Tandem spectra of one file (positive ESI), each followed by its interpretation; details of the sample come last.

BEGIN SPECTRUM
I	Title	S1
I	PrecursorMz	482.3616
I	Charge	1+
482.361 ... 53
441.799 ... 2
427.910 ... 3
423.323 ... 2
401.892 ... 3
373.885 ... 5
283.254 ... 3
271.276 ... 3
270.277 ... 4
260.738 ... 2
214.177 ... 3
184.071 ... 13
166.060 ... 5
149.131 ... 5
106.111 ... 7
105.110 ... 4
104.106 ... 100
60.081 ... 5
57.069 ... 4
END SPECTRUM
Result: Likely the lipid LPC O-16:0 (C24H52NO6P, [M+H]+). This scan alone may not settle the call. Retention 14.6 min.
Peaks: 60.081 C3H10N+ | 104.106 C5H14NO+ | 149.131 C11H17+ | 270.277 C17H36NO+ | 482.361 C24H53NO6P+ (precursor)

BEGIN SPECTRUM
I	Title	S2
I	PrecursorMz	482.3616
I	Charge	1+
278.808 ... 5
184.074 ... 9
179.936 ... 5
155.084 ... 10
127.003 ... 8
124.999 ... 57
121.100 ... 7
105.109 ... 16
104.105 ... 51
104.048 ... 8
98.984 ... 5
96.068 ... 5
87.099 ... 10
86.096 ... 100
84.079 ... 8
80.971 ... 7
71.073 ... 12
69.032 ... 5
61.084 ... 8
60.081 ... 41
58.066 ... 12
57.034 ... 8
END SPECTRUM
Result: Likely formula C24H52NO6P ([M+H]+, ion C24H53NO6P+). Class: Glycerophospholipids. Retention 14.6 min.
Peaks: 57.034 C3H5O+ | 58.066 C3H8N+ | 60.081 C3H10N+ | 86.096 C5H12N+ | 98.984 H4O4P+ | 104.048 C7H6N+ | 121.100 C9H13+ | 124.999 C2H6O4P+ | 155.084 C12H11+

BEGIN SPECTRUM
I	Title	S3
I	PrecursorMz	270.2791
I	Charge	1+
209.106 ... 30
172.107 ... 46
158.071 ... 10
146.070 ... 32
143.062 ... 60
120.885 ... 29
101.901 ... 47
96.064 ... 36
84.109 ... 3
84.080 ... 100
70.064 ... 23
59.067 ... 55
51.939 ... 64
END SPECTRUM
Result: Best ion formula, uncertain: C17H36NO+. Much of the strong signal is not assigned to this ion. Retention 14.6 min.

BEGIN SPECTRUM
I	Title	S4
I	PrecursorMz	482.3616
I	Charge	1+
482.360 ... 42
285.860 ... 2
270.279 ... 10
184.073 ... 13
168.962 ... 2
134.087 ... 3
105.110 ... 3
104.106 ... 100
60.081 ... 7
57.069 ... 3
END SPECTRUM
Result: Likely the lipid LPC O-16:0 (C24H52NO6P, [M+H]+). This scan alone may not settle the call. Retention 14.6 min.
Peaks: 60.081 C3H10N+ | 104.106 C5H14NO+ | 184.073 C5H15NO4P+ | 482.360 C24H53NO6P+ (precursor)

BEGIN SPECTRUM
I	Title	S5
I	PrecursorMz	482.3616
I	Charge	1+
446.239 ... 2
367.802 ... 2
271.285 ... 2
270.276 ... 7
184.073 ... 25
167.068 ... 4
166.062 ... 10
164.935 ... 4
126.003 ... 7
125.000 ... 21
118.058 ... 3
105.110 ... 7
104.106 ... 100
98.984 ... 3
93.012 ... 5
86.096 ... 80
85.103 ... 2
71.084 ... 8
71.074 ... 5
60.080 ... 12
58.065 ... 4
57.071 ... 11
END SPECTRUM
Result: Likely formula C24H52NO6P ([M+H]+, ion C24H53NO6P+). Retention 14.6 min.
Peaks: 58.065 C3H8N+ | 60.080 C3H10N+ | 86.096 C5H12N+ | 104.106 C5H14NO+ | 125.000 C2H6O4P+ | 166.062 C5H13NO3P+ | 184.073 C5H15NO4P+

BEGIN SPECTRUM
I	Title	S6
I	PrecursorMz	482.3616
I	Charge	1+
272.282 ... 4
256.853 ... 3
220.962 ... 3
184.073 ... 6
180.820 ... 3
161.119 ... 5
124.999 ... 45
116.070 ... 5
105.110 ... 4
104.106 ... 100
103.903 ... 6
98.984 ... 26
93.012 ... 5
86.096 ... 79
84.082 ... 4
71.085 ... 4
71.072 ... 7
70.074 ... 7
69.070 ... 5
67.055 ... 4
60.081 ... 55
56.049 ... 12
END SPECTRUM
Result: Likely formula C24H52NO6P ([M+H]+, ion C24H53NO6P+). Retention 14.6 min.
Peaks: 56.049 C3H6N+ | 60.081 C3H10N+ | 67.055 C5H7+ | 69.070 C5H9+ | 71.085 C5H11+ | 86.096 C5H12N+ | 98.984 H4O4P+ | 104.106 C5H14NO+ | 116.070 C5H10NO2+ | 124.999 C2H6O4P+ | 184.073 C5H15NO4P+

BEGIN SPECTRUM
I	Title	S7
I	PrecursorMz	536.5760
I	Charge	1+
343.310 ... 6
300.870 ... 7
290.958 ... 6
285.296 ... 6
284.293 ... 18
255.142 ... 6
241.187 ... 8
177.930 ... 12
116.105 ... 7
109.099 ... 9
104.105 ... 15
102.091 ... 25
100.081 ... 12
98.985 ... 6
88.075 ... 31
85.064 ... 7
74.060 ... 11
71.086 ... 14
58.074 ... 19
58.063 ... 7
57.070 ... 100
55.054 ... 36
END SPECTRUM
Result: Best ion formula, uncertain: C36H74NO+. Retention 14.5 min.
Peaks: 55.054 C4H7+ | 57.070 C4H9+ | 71.086 C5H11+ | 74.060 C3H8NO+ | 85.064 C5H9O+ | 88.075 C4H10NO+ | 102.091 C5H12NO+ | 284.293 C18H38NO+
Ranked candidates for C36H73NO [M+H]+: 0.07 N-octadecyloctadecanamide, CCCCCCCCCCCCCCCCCCNC(=O)CCCCCCCCCCCCCCCCC | 0.06 hexatriacontanamide, CCCCCCCCCCCCCCCCCCCCCCCCCCCCCCCCCCCC(N)=O | 0.87 other

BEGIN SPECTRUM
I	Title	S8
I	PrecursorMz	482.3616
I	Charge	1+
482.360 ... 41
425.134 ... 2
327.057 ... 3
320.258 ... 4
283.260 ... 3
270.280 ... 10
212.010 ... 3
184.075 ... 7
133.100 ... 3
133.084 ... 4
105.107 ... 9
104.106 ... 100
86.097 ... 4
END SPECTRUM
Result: Likely the lipid LPC O-16:0 (C24H52NO6P, [M+H]+). Retention 14.5 min.
Peaks: 86.097 C5H12N+ | 104.106 C5H14NO+ | 482.360 C24H53NO6P+ (precursor)

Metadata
Species: Tunicata
MS platform: 6545 Q-TOF LC/MS
Preparation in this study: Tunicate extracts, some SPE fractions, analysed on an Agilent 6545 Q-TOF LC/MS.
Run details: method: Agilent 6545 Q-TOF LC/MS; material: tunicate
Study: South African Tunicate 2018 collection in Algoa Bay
